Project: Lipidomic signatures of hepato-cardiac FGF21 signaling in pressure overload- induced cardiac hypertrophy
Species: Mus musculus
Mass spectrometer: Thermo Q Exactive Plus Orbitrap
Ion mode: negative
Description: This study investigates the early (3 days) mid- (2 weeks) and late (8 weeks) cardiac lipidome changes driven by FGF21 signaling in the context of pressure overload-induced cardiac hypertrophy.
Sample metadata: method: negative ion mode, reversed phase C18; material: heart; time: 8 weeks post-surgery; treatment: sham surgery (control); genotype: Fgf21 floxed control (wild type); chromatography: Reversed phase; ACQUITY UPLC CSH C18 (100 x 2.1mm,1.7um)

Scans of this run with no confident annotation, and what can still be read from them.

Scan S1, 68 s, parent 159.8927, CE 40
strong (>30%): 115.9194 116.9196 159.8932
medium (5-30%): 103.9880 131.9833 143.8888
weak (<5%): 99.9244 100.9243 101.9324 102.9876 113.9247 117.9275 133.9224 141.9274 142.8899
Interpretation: Reads as inorganic or metal-containing ion. (p = 0.80) The spectrum may be mixed.

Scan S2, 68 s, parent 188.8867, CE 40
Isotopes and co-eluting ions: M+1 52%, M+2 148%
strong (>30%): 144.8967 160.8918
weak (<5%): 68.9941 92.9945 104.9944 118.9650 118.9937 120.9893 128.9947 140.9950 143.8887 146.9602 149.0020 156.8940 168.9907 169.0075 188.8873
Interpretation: Reads as inorganic or metal-containing ion. (p = 0.80)

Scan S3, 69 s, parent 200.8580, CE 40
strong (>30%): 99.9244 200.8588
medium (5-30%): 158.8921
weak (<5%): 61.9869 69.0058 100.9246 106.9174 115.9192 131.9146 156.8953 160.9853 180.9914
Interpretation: Reads as inorganic or metal-containing ion. (p = 0.80)

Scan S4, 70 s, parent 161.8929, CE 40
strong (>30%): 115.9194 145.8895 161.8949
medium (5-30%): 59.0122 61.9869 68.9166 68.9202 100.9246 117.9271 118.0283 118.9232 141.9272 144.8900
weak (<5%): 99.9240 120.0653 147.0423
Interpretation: Reads as inorganic or metal-containing ion. (p = 0.80) The spectrum may be mixed.

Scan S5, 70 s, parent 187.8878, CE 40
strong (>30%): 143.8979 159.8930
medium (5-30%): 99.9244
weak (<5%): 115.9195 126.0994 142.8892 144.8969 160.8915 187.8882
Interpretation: Reads as inorganic or metal-containing ion. (p = 0.80)

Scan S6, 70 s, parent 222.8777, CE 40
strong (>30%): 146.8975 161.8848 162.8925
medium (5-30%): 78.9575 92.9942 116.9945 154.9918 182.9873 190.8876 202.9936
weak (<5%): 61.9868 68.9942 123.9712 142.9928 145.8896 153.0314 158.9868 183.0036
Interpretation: Reads as inorganic or metal-containing ion. (p = 0.80)

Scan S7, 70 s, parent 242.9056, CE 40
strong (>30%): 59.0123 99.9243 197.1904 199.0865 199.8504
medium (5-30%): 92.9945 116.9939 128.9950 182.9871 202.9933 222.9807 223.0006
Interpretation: Reads as inorganic or metal-containing ion. A better scan would help confirm this. (p = 0.78) The spectrum may be mixed.

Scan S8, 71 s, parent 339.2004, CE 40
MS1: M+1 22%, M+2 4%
strong (>30%): 183.0114 [C8H7O3S- (C11H24 lost)] 339.1999 [precursor]
medium (5-30%): 149.0961 [C10H13O- (C9H18O2S lost)] 177.0914 [C11H13O2- (C8H18OS lost)]
weak (<5%): 55.8917 79.9556 119.0490 153.9958 170.0036 184.0194 186.9995 197.0274 [C9H9O3S- (C10H22 lost)] 202.9924 216.0093 225.0597 237.7296 278.9852 298.9923
Interpretation: Likely formula C19H32O3S ([M-H]-, ion C19H31O3S-). Likely class: Benzene and substituted derivatives. (p = 0.86).
Candidates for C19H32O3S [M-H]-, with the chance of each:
0.30 4-tridecylbenzenesulfonic acid, CCCCCCCCCCCCCc1ccc(S(=O)(=O)O)cc1
0.06 3-tridecylbenzenesulfonic acid, CCCCCCCCCCCCCc1cccc(S(=O)(=O)O)c1
0.05 4-tridecan-3-ylbenzenesulfonic acid, CCCCCCCCCCC(CC)c1ccc(S(=O)(=O)O)cc1
0.03 4-(5-methyldodecan-3-yl)benzenesulfonic acid, CCCCCCCC(C)CC(CC)c1ccc(S(=O)(=O)O)cc1
0.56 something else

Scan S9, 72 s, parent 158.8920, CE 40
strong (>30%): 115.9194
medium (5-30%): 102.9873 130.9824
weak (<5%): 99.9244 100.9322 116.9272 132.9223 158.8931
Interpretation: Reads as inorganic or metal-containing ion. (p = 0.80) The spectrum may be mixed.

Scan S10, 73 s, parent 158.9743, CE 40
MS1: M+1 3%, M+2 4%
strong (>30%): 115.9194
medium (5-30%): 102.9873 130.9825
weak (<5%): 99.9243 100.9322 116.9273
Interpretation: Reads as inorganic or metal-containing ion. (p = 0.80)

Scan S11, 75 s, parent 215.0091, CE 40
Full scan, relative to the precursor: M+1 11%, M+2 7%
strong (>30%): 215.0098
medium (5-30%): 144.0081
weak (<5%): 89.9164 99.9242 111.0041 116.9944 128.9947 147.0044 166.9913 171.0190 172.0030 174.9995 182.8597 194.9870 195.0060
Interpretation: Reads as metal adduct ion. (p = 0.53)

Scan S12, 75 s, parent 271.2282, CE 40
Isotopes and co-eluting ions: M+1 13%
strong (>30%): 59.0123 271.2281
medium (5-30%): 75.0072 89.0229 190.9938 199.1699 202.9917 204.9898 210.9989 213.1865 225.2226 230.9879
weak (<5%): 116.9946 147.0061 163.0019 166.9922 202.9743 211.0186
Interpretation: Tentative composition C16H31O3-.

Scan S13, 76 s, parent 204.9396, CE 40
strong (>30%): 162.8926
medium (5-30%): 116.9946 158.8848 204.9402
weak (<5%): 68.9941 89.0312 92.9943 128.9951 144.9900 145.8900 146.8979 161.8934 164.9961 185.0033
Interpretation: Reads as inorganic or metal-containing ion. (p = 0.80)

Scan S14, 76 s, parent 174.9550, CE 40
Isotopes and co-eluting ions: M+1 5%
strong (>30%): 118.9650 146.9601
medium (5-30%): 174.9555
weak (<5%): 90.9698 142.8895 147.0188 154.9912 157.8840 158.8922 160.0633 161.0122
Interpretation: Probably not a sample metabolite as such: calcium adduct ion, CaC3H3O6-. (p = 0.89)

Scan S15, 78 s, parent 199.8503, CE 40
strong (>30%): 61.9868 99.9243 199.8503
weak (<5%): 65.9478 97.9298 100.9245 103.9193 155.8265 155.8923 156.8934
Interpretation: Reads as inorganic or metal-containing ion. (p = 0.80)

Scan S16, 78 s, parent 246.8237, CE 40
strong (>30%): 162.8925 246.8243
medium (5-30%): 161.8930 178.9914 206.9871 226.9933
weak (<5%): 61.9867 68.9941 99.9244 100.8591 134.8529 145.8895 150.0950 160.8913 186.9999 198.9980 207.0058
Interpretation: Reads as inorganic or metal-containing ion. (p = 0.80)

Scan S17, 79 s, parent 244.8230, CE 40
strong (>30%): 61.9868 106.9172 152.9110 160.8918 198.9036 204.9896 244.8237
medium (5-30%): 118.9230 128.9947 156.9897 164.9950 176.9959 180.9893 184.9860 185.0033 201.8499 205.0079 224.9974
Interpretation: Reads as inorganic or metal-containing ion. (p = 0.80) The spectrum may be mixed.

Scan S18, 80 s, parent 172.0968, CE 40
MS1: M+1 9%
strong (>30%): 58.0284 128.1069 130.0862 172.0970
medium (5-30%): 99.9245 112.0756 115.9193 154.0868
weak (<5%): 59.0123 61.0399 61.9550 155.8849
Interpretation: Composition C8H14NO3-; not identified further.

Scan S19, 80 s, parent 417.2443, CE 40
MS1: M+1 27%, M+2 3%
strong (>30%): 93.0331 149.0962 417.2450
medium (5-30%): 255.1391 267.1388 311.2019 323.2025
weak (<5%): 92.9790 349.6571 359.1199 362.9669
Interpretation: Not annotated.

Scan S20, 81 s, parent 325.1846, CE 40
strong (>30%): 183.0114 [C8H7O3S- (C10H22 lost)] 325.1849 [precursor]
medium (5-30%): 197.0269 [C9H9O3S- (C9H20 lost)]
weak (<5%): 66.9865 75.9548 80.0452 170.0038 184.0192 216.0087 230.0260 266.8387
Interpretation: Tentatively 4-dodecan-6-ylbenzenesulfonic acid, CCCCCCC(CCCCC)c1ccc(S(=O)(=O)O)cc1 or a related isomer (C18H30O3S, [M-H]-). Likely class: Benzene and substituted derivatives. (p = 0.52).
Candidates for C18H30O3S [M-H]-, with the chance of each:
0.30 4-dodecan-3-ylbenzenesulfonic acid, CCCCCCCCCC(CC)c1ccc(S(=O)(=O)O)cc1
0.09 4-dodecan-2-ylbenzenesulfonic acid, CCCCCCCCCCC(C)c1ccc(S(=O)(=O)O)cc1
0.03 4-dodecan-6-ylbenzenesulfonic acid, CCCCCCC(CCCCC)c1ccc(S(=O)(=O)O)cc1
0.03 4-(4,6,8-trimethylnonan-3-yl)benzenesulfonic acid, CCC(c1ccc(S(=O)(=O)O)cc1)C(C)CC(C)CC(C)C
0.55 something else

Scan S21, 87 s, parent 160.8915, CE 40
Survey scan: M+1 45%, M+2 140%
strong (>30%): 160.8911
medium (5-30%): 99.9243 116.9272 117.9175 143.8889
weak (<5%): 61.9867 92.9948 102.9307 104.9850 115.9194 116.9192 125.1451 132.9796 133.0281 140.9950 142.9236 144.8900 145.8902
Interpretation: Reads as inorganic or metal-containing ion. (p = 0.80)

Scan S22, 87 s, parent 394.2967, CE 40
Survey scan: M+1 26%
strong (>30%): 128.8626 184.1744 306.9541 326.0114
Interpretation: Tentative composition C23H40NO4-. Some main peaks are unassigned, so the spectrum may be mixed.

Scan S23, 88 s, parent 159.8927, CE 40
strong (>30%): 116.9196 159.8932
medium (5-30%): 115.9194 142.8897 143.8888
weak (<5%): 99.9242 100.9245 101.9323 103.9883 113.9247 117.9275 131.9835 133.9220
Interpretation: Reads as inorganic or metal-containing ion. (p = 0.80)

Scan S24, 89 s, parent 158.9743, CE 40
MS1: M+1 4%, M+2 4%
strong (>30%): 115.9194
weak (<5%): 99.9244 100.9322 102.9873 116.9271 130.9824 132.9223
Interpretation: Reads as inorganic or metal-containing ion. (p = 0.80)

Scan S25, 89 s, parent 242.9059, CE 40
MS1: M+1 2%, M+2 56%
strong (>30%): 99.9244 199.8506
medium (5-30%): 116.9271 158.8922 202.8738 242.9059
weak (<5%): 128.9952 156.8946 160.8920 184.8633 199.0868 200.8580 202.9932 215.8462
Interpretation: Reads as inorganic or metal-containing ion. (p = 0.80)
